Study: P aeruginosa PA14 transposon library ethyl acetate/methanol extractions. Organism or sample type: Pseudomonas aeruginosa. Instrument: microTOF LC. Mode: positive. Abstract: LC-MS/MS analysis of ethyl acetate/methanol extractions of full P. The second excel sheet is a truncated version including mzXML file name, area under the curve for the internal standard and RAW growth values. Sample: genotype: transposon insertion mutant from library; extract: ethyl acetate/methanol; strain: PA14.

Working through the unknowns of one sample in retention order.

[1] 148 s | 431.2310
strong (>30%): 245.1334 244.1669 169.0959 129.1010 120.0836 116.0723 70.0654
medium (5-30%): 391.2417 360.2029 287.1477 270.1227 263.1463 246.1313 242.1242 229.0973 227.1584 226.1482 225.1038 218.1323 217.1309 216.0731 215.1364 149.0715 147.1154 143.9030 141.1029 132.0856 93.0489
Likely formula C22H30N4O5 ([M+H]+, ion C22H31N4O5+). This scan alone may not settle the call.
Peak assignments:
  70.0654: C4H8N+
  116.0723: C5H10NO2+
  129.1010: C6H13N2O+
  141.1029: C7H13N2O+
  147.1154: C11H15+
  149.0715: C8H9N2O+
  169.0959: C8H13N2O2+
  215.1364: C10H19N2O3+
  225.1038: C14H13N2O+
  229.0973: C13H13N2O2+
  245.1334: C19H17+ (C3H14N4O5 lost)
  246.1313: C11H20NO5+ (C11H11N3 lost)
  270.1227: C15H16N3O2+ (C7H15NO3 lost)
Ranked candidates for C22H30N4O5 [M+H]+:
  17% CC(N)C(=O)N1CCCC1C(=O)NC(Cc1ccccc1)C(=O)N1CCCC1C(=O)O (in silico)
  83% none of these

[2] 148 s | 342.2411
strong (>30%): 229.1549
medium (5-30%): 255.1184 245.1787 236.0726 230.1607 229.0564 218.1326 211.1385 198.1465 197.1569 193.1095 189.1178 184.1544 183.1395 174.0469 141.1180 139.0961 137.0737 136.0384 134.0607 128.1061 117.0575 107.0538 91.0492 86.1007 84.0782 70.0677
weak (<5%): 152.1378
Ion formula probably C17H32N3O4+.
Peak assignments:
  91.0492: C2H7N2O2+
  128.1061: C7H14NO+
  134.0607: C8H8NO+
  136.0384: C7H6NO2+
  183.1395: C11H19O2+ (C6H13N3O2 lost)
  198.1465: C11H20NO2+ (C6H12N2O2 lost)
  229.1549: C11H21N2O3+ (C6H11NO lost)
Ranked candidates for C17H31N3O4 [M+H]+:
  23% diprotin A, CCC(C)C(N)C(=O)N1CCCC1C(=O)NC(C(=O)O)C(C)CC
  77% none of these

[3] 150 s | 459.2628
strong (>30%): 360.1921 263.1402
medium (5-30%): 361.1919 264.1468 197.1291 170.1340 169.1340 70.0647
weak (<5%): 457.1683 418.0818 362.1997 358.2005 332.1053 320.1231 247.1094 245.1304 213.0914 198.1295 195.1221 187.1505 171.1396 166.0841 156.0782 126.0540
Ion formula probably C24H35N4O5+. This scan alone may not settle the call.
Peak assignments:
  70.0647: C4H8N+
  126.0540: C6H8NO2+
  169.1340: C9H17N2O+
  197.1291: C10H17N2O2+
  360.1921: C19H26N3O4+ (C5H9NO lost)
  361.1919: C23H25N2O2+ (CH10N2O3 lost)

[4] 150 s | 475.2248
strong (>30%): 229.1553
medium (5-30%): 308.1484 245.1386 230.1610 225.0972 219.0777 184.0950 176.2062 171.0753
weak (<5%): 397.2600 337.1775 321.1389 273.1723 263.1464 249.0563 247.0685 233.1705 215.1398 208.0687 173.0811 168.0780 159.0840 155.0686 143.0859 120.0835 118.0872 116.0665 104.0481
Likely formula C20H34N4O7S ([M+H]+, ion C20H35N4O7S+). This scan alone may not settle the call.
Peak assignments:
  104.0481: C7H6N+
  120.0835: C5H14NS+
  171.0753: C7H11N2O3+
  215.1398: C10H19N2O3+
  229.1553: C11H21N2O3+

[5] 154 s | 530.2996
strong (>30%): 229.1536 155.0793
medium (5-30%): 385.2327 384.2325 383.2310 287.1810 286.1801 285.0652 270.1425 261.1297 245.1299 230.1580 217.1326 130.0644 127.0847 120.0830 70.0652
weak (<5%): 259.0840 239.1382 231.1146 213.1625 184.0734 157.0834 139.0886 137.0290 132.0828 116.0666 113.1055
[M+H]+ of C27H39N5O6; a weak lead is CCC(C)C(NC(=O)C1CCCN1C(=O)CNC(=O)C1CCCN1C(=O)C(N)Cc1ccccc1)C(=O)O or something close to it.
Peak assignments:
  70.0652: C4H8N+
  113.1055: C6H13N2+
  130.0644: C9H8N+
  213.1625: C16H21+
  217.1326: C13H17N2O+
  229.1536: C11H21N2O3+
  239.1382: C12H19N2O3+
  261.1297: C19H17O+
  286.1801: C18H24NO2+
  287.1810: C22H23+
Ranked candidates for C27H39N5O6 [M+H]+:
  36% CCC(C)C(NC(=O)C1CCCN1C(=O)CNC(=O)C1CCCN1C(=O)C(N)Cc1ccccc1)C(=O)O
  8% CC(C)CC(NC(=O)C1CCCN1C(=O)CNC(=O)C1CCCN1C(=O)C(N)Cc1ccccc1)C(=O)O (in silico)
  4% CCC(C)C(NC(=O)C1CCCN1C(=O)C(Cc1ccccc1)NC(=O)C1CCCN1C(=O)CN)C(=O)O
  52% none of these

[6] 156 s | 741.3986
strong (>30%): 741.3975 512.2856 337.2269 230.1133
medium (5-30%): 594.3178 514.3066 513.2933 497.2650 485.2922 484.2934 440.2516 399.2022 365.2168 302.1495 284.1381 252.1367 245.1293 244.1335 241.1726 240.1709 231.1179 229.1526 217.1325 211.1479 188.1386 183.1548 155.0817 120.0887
[M+H]+ of C36H52N8O9; a weak lead is CCC(C)C(NC(=O)C1CCCN1C(=O)CNC(=O)C1CCCN1C(=O)C(N)Cc1ccccc1)C(=O)N1CCCC1C(=O)NC(CC(N)=O)C(=O)O or something close to it. This scan alone may not settle the call.
Peak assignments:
  155.0817: C7H11N2O2+
  188.1386: C8H18N3O2+
  211.1479: C16H19+
  217.1325: C13H17N2O+
  240.1709: C12H22N3O2+
  302.1495: C16H20N3O3+
  741.3975: C36H53N8O9+ precursor
Ranked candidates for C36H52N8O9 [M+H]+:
  54% CCC(C)C(NC(=O)C1CCCN1C(=O)CNC(=O)C1CCCN1C(=O)C(N)Cc1ccccc1)C(=O)N1CCCC1C(=O)NC(CC(N)=O)C(=O)O
  46% none of these

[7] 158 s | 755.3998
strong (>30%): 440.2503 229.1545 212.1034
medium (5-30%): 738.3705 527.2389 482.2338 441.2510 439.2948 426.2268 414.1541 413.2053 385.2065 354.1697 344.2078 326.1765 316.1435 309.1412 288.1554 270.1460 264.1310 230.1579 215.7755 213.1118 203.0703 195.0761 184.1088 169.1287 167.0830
Likely formula C33H54N8O12 ([M+H]+, ion C33H55N8O12+).
Peak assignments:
  167.0830: C8H11N2O2+
  184.1088: C8H14N3O2+
  195.0761: C9H11N2O3+
  203.0703: C12H11O3+
  212.1034: C9H14N3O3+
  264.1310: C8H18N5O5+
  738.3705: C33H52N7O12+ (NH3 lost)

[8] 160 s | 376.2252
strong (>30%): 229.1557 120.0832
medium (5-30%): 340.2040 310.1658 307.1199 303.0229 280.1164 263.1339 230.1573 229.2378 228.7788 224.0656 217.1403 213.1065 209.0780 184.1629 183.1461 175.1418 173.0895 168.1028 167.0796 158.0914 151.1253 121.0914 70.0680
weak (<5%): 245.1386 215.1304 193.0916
Ion formula probably C20H30N3O4+.
Peak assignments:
  158.0914: C6H12N3O2+
  167.0796: C8H11N2O2+
  168.1028: C9H14NO2+
  224.0656: C9H10N3O4+ (C11H20 lost)
  229.1557: C11H21N2O3+ (C9H9NO lost)
  340.2040: C20H26N3O2+ (2 H2O lost)
Ranked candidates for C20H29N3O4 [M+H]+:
  39% Phe-Pro-Ile, CCC(C)C(NC(=O)C1CCCN1C(=O)C(N)Cc1ccccc1)C(=O)O
  6% CC(C)C(NC(=O)C1CCN(C(=O)C(N)Cc2ccccc2)CC1)C(=O)O
  55% none of these

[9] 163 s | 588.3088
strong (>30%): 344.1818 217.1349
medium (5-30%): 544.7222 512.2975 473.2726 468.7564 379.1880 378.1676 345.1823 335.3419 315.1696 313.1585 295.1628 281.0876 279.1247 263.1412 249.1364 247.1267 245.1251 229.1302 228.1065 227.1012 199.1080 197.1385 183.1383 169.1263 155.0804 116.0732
Likely formula C29H41N5O8 ([M+H]+, ion C29H42N5O8+). This scan alone may not settle the call.
Peak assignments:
  155.0804: C7H11N2O2+
  183.1383: C11H19O2+
  197.1385: C9H17N4O+
  199.1080: C9H15N2O3+
  217.1349: C13H17N2O+
  229.1302: C9H17N4O3+
  245.1251: C9H17N4O4+
  247.1267: C10H19N2O5+
  281.0876: C11H13N4O5+
  473.2726: C25H37N4O5+ (C4H5NO3 lost)

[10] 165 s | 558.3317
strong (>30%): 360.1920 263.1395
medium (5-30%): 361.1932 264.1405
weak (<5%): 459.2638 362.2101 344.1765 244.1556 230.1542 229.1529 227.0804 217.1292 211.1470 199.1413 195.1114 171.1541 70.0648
[M+H]+ of C29H43N5O6; probably CC(C)C(N)C(=O)NC(C(=O)N1CCCC1C(=O)N1CCCC1C(=O)NC(Cc1ccccc1)C(=O)O)C(C)C or a near isomer.
Peak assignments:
  70.0648: C4H8N+
  263.1395: C14H19N2O3+
Ranked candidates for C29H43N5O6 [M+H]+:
  77% CC(C)C(N)C(=O)NC(C(=O)N1CCCC1C(=O)N1CCCC1C(=O)NC(Cc1ccccc1)C(=O)O)C(C)C
  23% none of these

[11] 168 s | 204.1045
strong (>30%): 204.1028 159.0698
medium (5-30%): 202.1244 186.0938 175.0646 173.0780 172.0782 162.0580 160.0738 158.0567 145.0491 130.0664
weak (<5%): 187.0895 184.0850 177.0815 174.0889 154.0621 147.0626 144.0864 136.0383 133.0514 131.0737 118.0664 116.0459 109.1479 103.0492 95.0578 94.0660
Reads as calcium adduct ion (CaC9H19NNa+).

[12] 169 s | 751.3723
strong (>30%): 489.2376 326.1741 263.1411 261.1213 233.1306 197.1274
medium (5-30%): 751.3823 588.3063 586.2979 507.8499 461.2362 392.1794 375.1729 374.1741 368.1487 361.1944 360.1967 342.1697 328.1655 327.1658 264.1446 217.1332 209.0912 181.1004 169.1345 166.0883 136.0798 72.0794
[M+H]+ of C38H50N6O10; probably CC(C)C(NC(=O)C1CCCN1C(=O)C(N)Cc1ccc(O)cc1)C(=O)NC(CCC(=O)O)C(=O)N1CCCC1C(=O)NC(Cc1ccccc1)C(=O)O or a near isomer. Class: Carboxylic acids and derivatives.
Peak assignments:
  72.0794: C4H10N+
  169.1345: C9H17N2O+
  181.1004: C14H13+
  197.1274: C10H17N2O2+
  209.0912: C10H13N2O3+
  217.1332: C13H17N2O+
  328.1655: C18H22N3O3+
Ranked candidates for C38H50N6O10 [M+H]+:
  76% CC(C)C(NC(=O)C1CCCN1C(=O)C(N)Cc1ccc(O)cc1)C(=O)NC(CCC(=O)O)C(=O)N1CCCC1C(=O)NC(Cc1ccccc1)C(=O)O
  24% none of these

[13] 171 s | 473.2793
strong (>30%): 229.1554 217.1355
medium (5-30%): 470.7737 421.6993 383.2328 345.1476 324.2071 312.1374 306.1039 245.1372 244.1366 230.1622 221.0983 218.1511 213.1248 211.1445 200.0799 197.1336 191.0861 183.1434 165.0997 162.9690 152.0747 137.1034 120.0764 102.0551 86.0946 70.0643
Likely formula C25H36N4O5 ([M+H]+, ion C25H37N4O5+). This scan alone may not settle the call.
Peak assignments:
  70.0643: C4H8N+
  86.0946: C5H12N+
  102.0551: C4H8NO2+
  120.0764: C3H10N3O2+
  191.0861: C15H11+
  197.1336: C15H17+
  200.0799: C11H10N3O+
  211.1445: C11H19N2O2+
  217.1355: C13H17N2O+
  218.1511: C9H20N3O3+
  221.0983: C16H13O+
  229.1554: C11H21N2O3+
  324.2071: C20H26N3O+ (C5H11NO4 lost)
  345.1476: C18H21N2O5+ (C7H16N2 lost)
Ranked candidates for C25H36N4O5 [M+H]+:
  14% CCC(C)C(NC(=O)C1CCCN1C(=O)C(Cc1ccccc1)NC(=O)C1CCCN1)C(=O)O (in silico)
  86% none of these

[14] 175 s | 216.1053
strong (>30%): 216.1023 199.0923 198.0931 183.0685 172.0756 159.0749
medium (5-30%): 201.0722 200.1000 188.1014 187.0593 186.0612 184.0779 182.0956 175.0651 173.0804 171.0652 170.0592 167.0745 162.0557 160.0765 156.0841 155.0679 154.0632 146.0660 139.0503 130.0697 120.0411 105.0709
Reads as calcium adduct ion (CaC12H18N+). This scan alone may not settle the call.

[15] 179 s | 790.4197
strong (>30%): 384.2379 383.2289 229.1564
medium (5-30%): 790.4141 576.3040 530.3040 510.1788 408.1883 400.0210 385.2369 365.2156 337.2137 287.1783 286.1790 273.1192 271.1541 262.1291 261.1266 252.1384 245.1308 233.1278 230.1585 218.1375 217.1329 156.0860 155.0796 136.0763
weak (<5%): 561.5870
[M+H]+ of C41H55N7O9; a weak lead is CCC(C)C(NC(=O)C1CCCN1C(=O)CNC(=O)C1CCCN1C(=O)C(Cc1ccccc1)NC(=O)C1CCCN1C(=O)C(N)Cc1ccc(O)cc1)C(=O)O or something close to it. This scan alone may not settle the call.
Peak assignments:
  136.0763: C8H10NO+
  217.1329: C13H17N2O+
  233.1278: C13H17N2O2+
  252.1384: C17H18NO+
  261.1266: C19H17O+
  790.4141: C41H56N7O9+ precursor
Ranked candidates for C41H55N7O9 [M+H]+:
  51% CCC(C)C(NC(=O)C1CCCN1C(=O)CNC(=O)C1CCCN1C(=O)C(Cc1ccccc1)NC(=O)C1CCCN1C(=O)C(N)Cc1ccc(O)cc1)C(=O)O
  49% none of these

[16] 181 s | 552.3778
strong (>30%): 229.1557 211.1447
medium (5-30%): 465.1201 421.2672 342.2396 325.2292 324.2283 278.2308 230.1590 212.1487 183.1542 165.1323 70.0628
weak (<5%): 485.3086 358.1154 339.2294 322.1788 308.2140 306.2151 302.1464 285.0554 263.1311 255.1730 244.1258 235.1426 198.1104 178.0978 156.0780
Likely formula C28H49N5O6 ([M+H]+, ion C28H50N5O6+).
Peak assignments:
  211.1447: C11H19N2O2+
  229.1557: C11H21N2O3+
  244.1258: C5H18N5O6+
  263.1311: C16H15N4+
  322.1788: C16H24N3O4+
  324.2283: C17H30N3O3+
  421.2672: C23H37N2O5+ (C5H13N3O lost)
  485.3086: C27H41N4O4+ (CH9NO2 lost)
Ranked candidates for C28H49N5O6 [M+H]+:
  15% CC(C)CC(N)C(=O)N1CCCC1C(=O)NC(CC(C)C)C(=O)N1CCCC1C(=O)NC(CC(C)C)C(=O)O
  3% CCC(C)C(N)C(=O)N1CCCC1C(=O)NC(C(=O)N1CCCC1C(=O)NC(C(=O)O)C(C)CC)C(C)CC (in silico)
  82% none of these

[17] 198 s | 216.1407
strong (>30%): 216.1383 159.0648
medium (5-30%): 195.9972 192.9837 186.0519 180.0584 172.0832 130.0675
Ion formula probably C14H18NO+. This scan alone may not settle the call.

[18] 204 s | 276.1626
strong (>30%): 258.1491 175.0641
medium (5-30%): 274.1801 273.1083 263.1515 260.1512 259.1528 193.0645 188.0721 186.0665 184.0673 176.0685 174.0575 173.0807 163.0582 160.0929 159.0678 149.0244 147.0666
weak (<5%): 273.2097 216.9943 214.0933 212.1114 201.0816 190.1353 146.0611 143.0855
Ion formula probably C16H22NO3+. This scan alone may not settle the call.
Peak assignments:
  143.0855: C11H11+ (C5H11NO3 lost)
  146.0611: C9H8NO+ (C7H14O2 lost)
  149.0244: C8H5O3+ (C8H17N lost)
  188.0721: C11H10NO2+ (C5H12O lost)
  258.1491: C16H20NO2+ (H2O lost)
Ranked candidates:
  19% 1-hydroxy-2-(7-hydroxyheptyl)quinolin-1-ium-4-ol, OCCCCCCCc1cc(O)c2ccccc2[n+]1O as [M+H]+
  7% 2-heptyl-1,3-dihydroxyquinolin-4-one, CCCCCCCc1c(O)c(=O)c2ccccc2n1O as [M+H]+
  4% 3-hydroxy-2-(7-hydroxyheptyl)-1H-quinolin-4-one, OCCCCCCCc1nc2ccccc2c(O)c1O as [M+H]+ (in silico)
  70% none of these

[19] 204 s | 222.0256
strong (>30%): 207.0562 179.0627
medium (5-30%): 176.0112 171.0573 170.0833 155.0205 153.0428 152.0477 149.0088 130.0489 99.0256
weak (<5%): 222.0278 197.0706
Reads as calcium adduct ion (CaC9H12NOS+).
